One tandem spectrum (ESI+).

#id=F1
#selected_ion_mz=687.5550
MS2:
383.3179; 115
384.3205; 55
405.3055; 48
406.3043; 34
409.3296; 101
410.3361; 31
431.3108; 26 = C25H44NaO4+
577.5253; 52 = C39H70NaO+ (C2H6O5 lost)
578.5286; 40
599.5024; 46
600.5029; 28
687.5546; 999 = precursor
$$$$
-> Best ion formula, uncertain: C41H76NaO6+. A better scan would help confirm this. It comes off at 749 s.

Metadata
Source given for the study: food metagenome
Instrument: maXis
Study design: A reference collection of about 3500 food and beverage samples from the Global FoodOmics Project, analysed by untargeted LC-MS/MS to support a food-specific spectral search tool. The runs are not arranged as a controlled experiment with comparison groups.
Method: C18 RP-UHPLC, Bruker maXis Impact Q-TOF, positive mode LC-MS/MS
Material: food and beverage
Extract: ethanol
Title: Global Foodomics dataset 3500
Accession: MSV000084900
